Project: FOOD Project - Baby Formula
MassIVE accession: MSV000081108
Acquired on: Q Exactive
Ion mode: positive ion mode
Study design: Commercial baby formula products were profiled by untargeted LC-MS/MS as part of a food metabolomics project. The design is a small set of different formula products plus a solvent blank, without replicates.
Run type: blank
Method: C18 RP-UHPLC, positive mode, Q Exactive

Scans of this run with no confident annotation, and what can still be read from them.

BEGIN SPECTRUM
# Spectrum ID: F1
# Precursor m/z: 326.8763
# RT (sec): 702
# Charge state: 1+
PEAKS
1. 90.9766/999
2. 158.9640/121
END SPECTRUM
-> Reads as salt cluster ion (C2H6O6Cl2Na4K+).

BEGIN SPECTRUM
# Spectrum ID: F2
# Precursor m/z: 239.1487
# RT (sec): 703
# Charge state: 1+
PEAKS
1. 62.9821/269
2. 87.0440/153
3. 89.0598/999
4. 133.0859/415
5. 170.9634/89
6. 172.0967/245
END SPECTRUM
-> [M+H]+ of C10H22O6; best candidate, uncertain: pentaethylene glycol, OCCOCCOCCOCCOCCO.
Candidates for C10H22O6 [M+H]+, with the chance of each: 0.56 pentaethylene glycol, OCCOCCOCCOCCOCCO | 0.44 something else
Peak formulas, by exact mass: 87.0440: C4H7O2+ | 89.0598: C4H9O2+ | 133.0859: C6H13O3+

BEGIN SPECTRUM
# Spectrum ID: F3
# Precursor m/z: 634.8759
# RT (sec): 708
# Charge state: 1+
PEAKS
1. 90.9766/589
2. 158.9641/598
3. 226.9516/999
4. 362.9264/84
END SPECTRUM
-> Reads as inorganic or metal-containing ion.

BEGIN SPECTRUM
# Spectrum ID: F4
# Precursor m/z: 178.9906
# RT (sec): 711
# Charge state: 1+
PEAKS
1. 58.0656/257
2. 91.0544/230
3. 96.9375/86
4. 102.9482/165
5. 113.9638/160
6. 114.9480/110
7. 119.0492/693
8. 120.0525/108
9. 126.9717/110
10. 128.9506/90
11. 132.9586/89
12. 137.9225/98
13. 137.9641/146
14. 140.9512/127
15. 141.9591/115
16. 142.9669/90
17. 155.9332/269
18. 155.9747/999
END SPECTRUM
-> Reads as inorganic or metal-containing ion.

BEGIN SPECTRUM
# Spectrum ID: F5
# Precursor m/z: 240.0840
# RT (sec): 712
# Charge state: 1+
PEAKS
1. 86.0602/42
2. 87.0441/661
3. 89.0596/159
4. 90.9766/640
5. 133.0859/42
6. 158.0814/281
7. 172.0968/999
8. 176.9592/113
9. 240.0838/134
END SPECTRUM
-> No formula scored well. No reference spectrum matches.

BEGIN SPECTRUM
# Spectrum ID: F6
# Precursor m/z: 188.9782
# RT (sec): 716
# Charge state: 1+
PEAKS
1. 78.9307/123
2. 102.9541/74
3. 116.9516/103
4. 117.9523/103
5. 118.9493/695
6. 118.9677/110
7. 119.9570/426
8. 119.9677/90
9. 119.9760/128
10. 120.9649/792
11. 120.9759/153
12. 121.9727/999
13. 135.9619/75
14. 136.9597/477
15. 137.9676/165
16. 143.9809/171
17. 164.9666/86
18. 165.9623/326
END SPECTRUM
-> Reads as inorganic or metal-containing ion.

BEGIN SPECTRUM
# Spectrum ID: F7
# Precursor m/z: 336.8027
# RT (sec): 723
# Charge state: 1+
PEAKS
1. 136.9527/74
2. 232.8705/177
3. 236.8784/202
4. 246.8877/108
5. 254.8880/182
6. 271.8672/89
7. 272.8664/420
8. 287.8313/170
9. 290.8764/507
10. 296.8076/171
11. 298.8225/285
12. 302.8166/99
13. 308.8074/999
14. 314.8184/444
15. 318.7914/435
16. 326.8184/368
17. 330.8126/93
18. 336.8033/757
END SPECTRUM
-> Reads as inorganic or metal-containing ion.

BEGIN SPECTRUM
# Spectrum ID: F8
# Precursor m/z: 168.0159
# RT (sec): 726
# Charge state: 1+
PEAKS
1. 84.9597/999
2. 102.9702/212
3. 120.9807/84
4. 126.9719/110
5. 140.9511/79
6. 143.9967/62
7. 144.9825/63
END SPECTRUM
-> Reads as inorganic or metal-containing ion.
